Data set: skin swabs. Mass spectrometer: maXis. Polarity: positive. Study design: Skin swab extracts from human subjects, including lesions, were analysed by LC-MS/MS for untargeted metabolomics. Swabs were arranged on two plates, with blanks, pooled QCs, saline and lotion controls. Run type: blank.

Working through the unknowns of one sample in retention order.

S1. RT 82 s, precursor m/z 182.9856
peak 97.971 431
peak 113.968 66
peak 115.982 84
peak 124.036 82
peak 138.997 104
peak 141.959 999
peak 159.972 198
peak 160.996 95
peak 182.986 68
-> Likely inorganic or metal-containing ion. Estimated probability 0.80.

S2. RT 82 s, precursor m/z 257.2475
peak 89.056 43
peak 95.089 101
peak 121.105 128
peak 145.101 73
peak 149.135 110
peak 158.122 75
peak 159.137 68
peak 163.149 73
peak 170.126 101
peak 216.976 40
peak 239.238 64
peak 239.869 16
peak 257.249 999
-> Best ion formula, uncertain: C16H33O2+. This scan alone may not settle the call.

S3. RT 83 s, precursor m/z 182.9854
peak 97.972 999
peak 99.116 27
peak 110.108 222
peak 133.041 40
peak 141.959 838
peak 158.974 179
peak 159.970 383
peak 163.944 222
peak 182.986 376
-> Reads as iron adduct ion (FeC5H7N2O2+). Estimated probability 0.70.

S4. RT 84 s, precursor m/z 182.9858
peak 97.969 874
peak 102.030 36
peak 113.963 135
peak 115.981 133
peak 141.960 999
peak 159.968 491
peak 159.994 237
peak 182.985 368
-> Likely inorganic or metal-containing ion. Estimated probability 0.80.

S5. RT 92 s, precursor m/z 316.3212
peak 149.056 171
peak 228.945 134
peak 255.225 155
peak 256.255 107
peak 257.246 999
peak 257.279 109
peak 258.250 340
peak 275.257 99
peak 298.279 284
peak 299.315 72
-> Best ion formula, uncertain: C19H42NO2+. Much of the strong signal is not assigned to this ion.

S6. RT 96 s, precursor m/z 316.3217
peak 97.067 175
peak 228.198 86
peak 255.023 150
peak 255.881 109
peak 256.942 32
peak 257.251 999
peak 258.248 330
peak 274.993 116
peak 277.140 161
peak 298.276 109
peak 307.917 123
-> Best ion formula, uncertain: C19H42NO2+. This scan alone may not settle the call. Much of the strong signal is not assigned to this ion.

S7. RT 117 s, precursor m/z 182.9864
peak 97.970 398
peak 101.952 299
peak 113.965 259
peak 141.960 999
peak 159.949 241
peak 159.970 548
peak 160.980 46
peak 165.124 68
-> Likely inorganic or metal-containing ion. Estimated probability 0.80.

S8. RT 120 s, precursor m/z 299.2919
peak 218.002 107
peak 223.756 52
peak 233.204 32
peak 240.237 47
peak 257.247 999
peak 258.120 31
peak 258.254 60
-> Best ion formula, uncertain: C19H39O2+. Estimated probability 0.75.
Candidates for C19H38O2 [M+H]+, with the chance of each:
Isopropyl palmitate, CCCCCCCCCCCCCCCC(=O)OC(C)C (0.09)
Methyl stearate, CCCCCCCCCCCCCCCCCC(=O)OC (0.04)
something else (0.87)
Peak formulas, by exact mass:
m/z 257.247 C16H33O2+

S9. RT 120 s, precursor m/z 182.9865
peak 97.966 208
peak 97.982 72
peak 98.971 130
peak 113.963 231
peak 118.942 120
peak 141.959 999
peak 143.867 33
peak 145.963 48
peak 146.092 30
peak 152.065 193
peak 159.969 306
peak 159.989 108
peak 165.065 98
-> Reads as iron adduct ion (FeC5H7N2O2+). Estimated probability 0.70.

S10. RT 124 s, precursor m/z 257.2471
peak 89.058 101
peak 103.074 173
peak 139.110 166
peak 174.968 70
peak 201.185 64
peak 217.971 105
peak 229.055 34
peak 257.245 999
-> Likely formula C16H32O2 ([M+H]+, ion C16H33O2+). Estimated probability 0.73.
Candidates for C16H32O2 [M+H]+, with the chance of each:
Butyl laurate, CCCCCCCCCCCC(=O)OCCCC (0.14)
Dodecyl butyrate, CCCCCCCCCCCCOC(=O)CCC (0.08)
Tetradecyl acetate, CCCCCCCCCCCCCCOC(C)=O (0.06)
Ethyl myristate, CCCCCCCCCCCCCC(=O)OCC (0.06)
Methyl pentadecanoate, CCCCCCCCCCCCCCC(=O)OC (0.05)
something else (0.61)
Peak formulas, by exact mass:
m/z 103.074 C5H11O2+
m/z 139.110 C9H15O+
m/z 201.185 C12H25O2+
m/z 257.245 C16H33O2+ precursor

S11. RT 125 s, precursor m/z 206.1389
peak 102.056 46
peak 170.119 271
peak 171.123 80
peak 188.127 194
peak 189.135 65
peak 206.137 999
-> Likely formula C9H19NO4 ([M+H]+, ion C9H20NO4+). Estimated probability 0.79.
Candidates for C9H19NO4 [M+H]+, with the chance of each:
Dexpanthenol, CC(C)(CO)C(O)C(=O)NCCCO (0.26)
something else (0.74)
Peak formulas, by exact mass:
m/z 102.056 C4H8NO2+
m/z 170.119 C9H16NO2+
m/z 188.127 C9H18NO3+
m/z 206.137 C9H20NO4+ precursor

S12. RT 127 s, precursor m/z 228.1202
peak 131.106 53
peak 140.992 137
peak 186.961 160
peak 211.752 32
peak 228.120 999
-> Composition C9H19NNaO4+; not identified further. Another ion of the same compound would help confirm this.

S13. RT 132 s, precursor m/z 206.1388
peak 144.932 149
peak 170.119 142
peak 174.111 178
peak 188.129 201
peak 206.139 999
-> Likely formula C9H19NO4 ([M+H]+, ion C9H20NO4+). Estimated probability 0.79.
Candidates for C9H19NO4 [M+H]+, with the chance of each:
Dexpanthenol, CC(C)(CO)C(O)C(=O)NCCCO (0.26)
2-propylazepane-3,4,5,6-tetrol, CCCC1NCC(O)C(O)C(O)C1O (0.08)
2-(hydroxymethyl)-6-propylpiperidine-3,4,5-triol, CCCC1NC(CO)C(O)C(O)C1O (0.08)
CCCC(O)C1NC(CO)C(O)C1O (0.07)
something else (0.51)
Peak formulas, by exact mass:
m/z 170.119 C9H16NO2+
m/z 174.111 C8H16NO3+
m/z 188.129 C9H18NO3+
m/z 206.139 C9H20NO4+ precursor

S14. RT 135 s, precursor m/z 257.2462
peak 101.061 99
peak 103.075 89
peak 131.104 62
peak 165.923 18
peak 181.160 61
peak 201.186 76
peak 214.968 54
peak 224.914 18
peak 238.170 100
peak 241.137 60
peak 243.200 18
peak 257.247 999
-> Best ion formula, uncertain: C16H33O2+. This scan alone may not settle the call.

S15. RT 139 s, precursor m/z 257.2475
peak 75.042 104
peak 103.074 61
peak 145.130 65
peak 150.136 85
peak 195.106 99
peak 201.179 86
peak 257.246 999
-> Best ion formula, uncertain: C16H33O2+.
